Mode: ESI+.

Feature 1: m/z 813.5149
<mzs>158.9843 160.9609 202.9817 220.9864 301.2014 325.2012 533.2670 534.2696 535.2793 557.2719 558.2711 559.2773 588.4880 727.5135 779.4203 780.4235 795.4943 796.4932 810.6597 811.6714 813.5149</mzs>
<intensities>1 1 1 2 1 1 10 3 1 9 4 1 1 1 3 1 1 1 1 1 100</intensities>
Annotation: Ion formula probably C45H74NaO11+. This scan alone may not settle the call. It comes off at 463 s.

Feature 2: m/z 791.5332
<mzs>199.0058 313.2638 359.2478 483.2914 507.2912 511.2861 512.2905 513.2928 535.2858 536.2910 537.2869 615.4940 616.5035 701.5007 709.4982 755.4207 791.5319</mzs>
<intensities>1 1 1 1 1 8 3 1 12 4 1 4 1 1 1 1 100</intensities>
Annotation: Ion formula probably C45H75O11+. This ion alone may not settle the call. It comes off at 462 s.

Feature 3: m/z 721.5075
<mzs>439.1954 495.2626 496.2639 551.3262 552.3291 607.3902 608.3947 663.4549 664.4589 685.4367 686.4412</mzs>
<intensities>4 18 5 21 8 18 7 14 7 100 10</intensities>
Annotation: Ion formula probably C44H70N2O4P+. This ion alone may not settle the call. Some main peaks are unassigned, so the spectrum may be mixed. It comes off at 509 s.

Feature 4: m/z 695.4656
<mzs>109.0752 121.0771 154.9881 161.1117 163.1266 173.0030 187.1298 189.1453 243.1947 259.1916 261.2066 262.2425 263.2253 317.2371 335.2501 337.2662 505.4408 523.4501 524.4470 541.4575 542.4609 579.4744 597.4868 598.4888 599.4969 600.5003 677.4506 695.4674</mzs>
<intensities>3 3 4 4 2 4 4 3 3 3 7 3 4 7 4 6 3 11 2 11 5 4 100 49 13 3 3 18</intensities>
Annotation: Ion formula probably C39H68O8P+. Estimated probability 0.60. It comes off at 416 s.
Peak assignments: 695.4674 C39H68O8P+ precursor; 597.4868 C39H65O4+; 261.2066 C14H29O4+

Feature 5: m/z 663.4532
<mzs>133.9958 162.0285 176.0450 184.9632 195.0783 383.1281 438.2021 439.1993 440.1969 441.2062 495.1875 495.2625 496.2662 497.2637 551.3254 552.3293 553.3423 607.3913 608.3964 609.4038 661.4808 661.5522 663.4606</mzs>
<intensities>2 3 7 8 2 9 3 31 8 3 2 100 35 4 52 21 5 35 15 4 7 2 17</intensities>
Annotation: Ion formula probably C42H64O4P+. This ion alone may not settle the call. It comes off at 511 s.

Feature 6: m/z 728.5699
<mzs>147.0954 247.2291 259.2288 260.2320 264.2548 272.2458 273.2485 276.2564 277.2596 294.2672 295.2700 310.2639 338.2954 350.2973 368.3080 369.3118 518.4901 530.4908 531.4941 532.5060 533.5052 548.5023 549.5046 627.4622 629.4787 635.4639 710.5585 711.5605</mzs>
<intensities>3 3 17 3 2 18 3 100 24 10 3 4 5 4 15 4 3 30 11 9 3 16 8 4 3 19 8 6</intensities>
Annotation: Ion formula probably C41H78NO9+. This scan alone may not settle the call. Some main peaks are unassigned, so the spectrum may be mixed. It comes off at 425 s.

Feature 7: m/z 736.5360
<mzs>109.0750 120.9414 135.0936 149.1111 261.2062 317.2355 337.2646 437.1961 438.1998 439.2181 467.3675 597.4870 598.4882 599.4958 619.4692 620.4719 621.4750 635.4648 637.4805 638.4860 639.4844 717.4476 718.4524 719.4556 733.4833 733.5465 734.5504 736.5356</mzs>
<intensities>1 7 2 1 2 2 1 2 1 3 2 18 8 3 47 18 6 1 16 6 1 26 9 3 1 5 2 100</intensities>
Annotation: A weak lead: HexCer 34:2;O3, C40H75NO9, [M+Na]+. This ion alone may not settle the call. Estimated probability 0.70. It comes off at 415 s.

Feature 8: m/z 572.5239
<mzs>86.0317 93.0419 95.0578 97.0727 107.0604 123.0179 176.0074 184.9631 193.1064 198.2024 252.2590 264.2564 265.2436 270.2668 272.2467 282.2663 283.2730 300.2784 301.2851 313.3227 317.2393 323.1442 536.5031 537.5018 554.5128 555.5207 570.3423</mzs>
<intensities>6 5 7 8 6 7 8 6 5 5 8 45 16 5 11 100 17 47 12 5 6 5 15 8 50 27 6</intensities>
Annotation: Losses from the precursor: H2O to 554.5128, 2 H2O to 536.5031. Small ions: 107.0604 C6H7N2+. It comes off at 450 s.

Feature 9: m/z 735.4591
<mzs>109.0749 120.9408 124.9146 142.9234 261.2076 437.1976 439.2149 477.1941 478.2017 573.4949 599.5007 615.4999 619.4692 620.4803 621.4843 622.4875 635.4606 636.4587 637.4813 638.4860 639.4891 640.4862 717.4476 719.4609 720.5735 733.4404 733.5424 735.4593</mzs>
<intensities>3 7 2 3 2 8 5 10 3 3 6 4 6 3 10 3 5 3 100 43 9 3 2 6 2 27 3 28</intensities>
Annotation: A weak lead: PA 36:4;O, C39H69O9P, [M+Na]+. Estimated probability 0.52. It comes off at 454 s.
Peak assignments: 735.4593 C39H69NaO9P+ precursor; 637.4813 C39H66NaO5+; 599.5007 C37H68NaO4+

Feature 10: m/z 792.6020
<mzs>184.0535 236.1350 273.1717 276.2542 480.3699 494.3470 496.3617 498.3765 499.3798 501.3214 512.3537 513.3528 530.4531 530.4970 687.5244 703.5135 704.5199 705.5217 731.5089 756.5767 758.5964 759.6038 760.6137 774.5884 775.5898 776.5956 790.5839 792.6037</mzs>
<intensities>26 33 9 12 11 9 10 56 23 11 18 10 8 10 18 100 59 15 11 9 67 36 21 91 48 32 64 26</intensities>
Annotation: Losses from the precursor: H2O to 774.5884. It comes off at 424 s.

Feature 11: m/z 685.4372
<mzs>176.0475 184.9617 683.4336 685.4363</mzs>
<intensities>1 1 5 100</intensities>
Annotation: Composition C42H63NaO4P+; not identified further. This ion alone may not settle the call. It comes off at 506 s.

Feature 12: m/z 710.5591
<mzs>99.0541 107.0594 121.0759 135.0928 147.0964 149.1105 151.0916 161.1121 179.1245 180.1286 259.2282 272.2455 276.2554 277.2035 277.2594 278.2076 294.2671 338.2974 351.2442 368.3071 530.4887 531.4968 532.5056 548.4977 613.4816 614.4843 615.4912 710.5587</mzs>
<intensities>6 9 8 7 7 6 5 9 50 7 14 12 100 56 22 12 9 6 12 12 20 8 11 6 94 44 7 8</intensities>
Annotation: Ion formula probably C41H76NO8+. This scan alone may not settle the call. It comes off at 427 s.

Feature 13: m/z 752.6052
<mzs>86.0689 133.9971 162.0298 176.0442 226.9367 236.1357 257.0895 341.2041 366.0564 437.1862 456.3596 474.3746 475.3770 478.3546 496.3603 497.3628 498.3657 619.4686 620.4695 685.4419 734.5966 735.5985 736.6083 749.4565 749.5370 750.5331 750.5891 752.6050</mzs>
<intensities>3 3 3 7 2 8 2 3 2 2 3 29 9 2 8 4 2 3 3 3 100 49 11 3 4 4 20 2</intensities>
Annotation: Ion formula probably C44H82NO8+. This spectrum alone may not be enough to confirm it. Estimated probability 0.58. It comes off at 514 s.
Peak assignments: 752.6050 C44H82NO8+ precursor; 734.5966 C44H80NO7+

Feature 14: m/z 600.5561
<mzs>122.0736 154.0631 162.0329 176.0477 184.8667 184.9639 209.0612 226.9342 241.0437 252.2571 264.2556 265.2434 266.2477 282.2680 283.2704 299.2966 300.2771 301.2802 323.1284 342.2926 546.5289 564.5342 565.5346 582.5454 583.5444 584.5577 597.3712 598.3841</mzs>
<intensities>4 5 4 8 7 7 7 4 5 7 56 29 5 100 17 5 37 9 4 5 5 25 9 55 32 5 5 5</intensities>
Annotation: Losses from the precursor: H2O to 582.5454, 2 H2O to 564.5342. It comes off at 482 s.

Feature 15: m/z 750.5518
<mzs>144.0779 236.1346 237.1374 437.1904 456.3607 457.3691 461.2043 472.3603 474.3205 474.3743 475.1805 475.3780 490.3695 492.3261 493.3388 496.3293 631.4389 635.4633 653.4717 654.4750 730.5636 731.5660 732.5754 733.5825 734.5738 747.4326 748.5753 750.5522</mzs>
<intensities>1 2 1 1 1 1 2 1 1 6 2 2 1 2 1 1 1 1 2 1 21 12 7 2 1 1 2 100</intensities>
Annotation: Ion formula probably C41H77NNaO9+. This scan alone may not settle the call. It comes off at 428 s.

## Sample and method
Organism: Clavulina coralloides
Instrument: impact HD
Material: mushroom fruiting body tissue
Extract: methanol
Setting: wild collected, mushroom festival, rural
Study: Mount Pisgah Mushrooms 2019 Samples
Repository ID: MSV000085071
